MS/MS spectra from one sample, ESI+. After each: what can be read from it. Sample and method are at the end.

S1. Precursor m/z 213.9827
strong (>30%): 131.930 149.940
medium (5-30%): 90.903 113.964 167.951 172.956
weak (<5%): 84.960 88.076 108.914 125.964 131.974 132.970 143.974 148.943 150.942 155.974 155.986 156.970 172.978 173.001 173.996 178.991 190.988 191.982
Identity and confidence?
Likely inorganic or metal-containing ion. (p = 0.80). Eluted at 12.0 min.

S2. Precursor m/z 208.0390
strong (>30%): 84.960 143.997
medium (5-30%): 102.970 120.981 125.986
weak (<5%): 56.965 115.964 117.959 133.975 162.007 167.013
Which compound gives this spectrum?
Likely calcium adduct ion: CaC7H10N3O2+. (p = 0.80). Eluted at 12.0 min.

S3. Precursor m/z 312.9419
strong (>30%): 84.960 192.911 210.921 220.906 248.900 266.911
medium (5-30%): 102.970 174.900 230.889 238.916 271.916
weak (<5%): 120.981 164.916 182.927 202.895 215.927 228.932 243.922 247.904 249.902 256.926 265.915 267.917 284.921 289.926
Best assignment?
Likely inorganic or metal-containing ion. (p = 0.80). Eluted at 12.0 min.

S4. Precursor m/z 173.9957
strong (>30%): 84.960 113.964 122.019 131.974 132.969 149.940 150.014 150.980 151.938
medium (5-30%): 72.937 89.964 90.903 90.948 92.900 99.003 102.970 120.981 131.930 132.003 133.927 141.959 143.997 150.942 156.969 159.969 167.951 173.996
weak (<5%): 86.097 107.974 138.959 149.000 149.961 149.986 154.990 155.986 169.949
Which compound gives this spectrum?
Likely inorganic or metal-containing ion. (p = 0.80). Eluted at 12.0 min.

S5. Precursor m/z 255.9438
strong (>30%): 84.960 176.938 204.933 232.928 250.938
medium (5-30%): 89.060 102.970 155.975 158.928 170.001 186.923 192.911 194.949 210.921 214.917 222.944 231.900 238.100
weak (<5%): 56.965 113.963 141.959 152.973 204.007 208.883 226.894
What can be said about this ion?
Likely inorganic or metal-containing ion. (p = 0.80). Eluted at 12.0 min.

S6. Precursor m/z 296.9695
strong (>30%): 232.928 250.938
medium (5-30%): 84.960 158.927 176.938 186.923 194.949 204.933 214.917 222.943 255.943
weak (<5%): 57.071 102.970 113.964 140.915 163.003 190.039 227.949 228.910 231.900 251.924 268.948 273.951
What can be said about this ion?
Likely inorganic or metal-containing ion. (p = 0.80). Eluted at 12.0 min.

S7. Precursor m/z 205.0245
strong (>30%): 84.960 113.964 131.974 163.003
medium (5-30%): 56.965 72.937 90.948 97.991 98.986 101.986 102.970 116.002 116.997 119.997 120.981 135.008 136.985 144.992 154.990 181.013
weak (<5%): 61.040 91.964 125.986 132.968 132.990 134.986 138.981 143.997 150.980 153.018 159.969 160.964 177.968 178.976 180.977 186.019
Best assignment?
Likely inorganic or metal-containing ion. (p = 0.80). Eluted at 12.0 min.

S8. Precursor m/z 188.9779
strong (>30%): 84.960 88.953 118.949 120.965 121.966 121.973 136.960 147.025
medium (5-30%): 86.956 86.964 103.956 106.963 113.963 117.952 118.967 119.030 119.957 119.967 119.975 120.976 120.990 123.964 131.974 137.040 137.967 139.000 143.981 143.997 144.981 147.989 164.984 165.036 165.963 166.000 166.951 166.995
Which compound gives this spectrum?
Likely inorganic or metal-containing ion. (p = 0.80). Eluted at 12.0 min.

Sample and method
Source: Homo sapiens
Instrument: Q Exactive
Method: C18 RP-UHPLC, positive mode, Q Exactive
Material: urine
Title: IIN - Seed Urine Data
Accession: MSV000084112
